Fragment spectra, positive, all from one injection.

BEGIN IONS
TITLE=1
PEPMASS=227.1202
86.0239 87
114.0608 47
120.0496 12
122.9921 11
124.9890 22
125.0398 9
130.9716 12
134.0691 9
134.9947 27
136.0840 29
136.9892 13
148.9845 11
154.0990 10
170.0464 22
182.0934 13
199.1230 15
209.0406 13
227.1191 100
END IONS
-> The ion at 114.0608 would be the monomer if this is a proton-bound dimer. Observed at 80 s.

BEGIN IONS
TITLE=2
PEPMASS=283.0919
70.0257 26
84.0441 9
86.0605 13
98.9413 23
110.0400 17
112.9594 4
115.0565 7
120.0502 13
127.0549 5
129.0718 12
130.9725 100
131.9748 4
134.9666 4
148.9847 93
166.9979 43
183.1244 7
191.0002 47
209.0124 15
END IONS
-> Small ions: 86.0605 C4H8NO+, 84.0441 C4H6NO+. Observed at 82 s.

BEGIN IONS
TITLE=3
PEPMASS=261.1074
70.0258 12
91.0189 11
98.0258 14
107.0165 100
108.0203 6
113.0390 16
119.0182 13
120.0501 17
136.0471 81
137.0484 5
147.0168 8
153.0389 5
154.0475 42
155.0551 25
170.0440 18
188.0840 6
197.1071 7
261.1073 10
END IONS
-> Losses from the precursor: C3H9NO2 to 170.0440. Small ions: 113.0390 C9H5+. Observed at 83 s.

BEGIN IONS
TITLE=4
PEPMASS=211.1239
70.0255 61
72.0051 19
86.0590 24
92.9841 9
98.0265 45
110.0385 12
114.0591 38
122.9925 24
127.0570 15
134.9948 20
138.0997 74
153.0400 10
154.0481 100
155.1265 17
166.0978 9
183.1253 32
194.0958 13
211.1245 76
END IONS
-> Losses from the precursor: NH3 to 194.0958. Observed at 83 s.

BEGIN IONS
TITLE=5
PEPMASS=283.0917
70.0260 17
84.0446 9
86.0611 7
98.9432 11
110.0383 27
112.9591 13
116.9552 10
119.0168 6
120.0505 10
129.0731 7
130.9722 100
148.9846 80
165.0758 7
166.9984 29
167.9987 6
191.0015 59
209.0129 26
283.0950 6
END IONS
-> Small ions: 165.0758 C6H13O5+, 84.0446 C4H6NO+. Observed at 83 s.

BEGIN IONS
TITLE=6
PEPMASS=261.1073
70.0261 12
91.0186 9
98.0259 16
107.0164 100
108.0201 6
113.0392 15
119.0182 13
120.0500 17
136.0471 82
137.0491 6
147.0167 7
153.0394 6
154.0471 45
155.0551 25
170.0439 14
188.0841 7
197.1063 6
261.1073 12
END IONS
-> Losses from the precursor: C3H9NO2 to 170.0439. Observed at 84 s.

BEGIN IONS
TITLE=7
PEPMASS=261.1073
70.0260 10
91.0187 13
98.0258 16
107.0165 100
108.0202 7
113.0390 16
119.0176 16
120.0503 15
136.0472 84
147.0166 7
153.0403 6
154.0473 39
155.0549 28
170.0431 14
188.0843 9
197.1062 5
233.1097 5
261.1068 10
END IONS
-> Losses from the precursor: C3H9NO2 to 170.0431. Small ions: 113.0390 C9H5+. Observed at 86 s.

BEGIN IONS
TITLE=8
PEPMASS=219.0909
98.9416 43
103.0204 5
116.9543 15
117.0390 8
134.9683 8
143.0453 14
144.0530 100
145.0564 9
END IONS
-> Likely inorganic or metal-containing ion. A better scan would help confirm this. (p = 0.76). Observed at 93 s.

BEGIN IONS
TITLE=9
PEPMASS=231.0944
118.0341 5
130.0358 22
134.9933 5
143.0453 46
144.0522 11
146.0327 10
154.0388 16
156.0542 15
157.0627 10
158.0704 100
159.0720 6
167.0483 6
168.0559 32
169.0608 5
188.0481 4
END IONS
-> Not annotated. Observed at 94 s.

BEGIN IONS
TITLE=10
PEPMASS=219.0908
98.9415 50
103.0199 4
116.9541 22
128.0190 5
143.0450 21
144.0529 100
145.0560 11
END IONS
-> Likely inorganic or metal-containing ion. A better scan would help confirm this. (p = 0.75). Observed at 95 s.

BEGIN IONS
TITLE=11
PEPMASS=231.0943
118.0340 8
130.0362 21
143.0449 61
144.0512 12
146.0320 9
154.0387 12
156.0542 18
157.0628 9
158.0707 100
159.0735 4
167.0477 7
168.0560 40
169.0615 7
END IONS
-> No annotation. Observed at 96 s.

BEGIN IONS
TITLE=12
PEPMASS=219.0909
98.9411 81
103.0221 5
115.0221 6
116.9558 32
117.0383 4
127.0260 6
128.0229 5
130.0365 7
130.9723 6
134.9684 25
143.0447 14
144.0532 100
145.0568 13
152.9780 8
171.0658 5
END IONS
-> Likely inorganic or metal-containing ion. A better scan would help confirm this. (p = 0.78). Observed at 98 s.

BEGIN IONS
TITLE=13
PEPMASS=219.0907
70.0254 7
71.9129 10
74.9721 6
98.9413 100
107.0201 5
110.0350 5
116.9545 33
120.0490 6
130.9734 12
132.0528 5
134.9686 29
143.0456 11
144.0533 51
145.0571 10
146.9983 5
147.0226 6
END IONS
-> Likely inorganic or metal-containing ion. (p = 0.80). Observed at 100 s.

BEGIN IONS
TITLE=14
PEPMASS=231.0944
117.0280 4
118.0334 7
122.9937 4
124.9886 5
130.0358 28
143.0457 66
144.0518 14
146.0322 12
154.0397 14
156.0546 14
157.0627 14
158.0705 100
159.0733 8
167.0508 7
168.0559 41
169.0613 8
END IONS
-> Not annotated. Observed at 101 s.

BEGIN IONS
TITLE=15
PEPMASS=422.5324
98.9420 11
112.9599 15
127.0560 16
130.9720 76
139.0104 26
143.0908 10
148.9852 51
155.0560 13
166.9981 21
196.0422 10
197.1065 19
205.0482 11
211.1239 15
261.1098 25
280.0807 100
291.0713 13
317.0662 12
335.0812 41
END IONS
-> Likely inorganic or metal-containing ion. A better scan would help confirm this. (p = 0.78). Observed at 101 s.

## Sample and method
Source: Bacillus sp.
Mass spectrometer: impact HD
Preparation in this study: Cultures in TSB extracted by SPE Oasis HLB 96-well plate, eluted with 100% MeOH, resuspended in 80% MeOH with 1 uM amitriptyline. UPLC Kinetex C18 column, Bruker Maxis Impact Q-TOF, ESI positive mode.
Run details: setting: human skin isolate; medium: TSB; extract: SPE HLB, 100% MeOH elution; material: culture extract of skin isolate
Dataset: Human Skin Microbiome Isolates
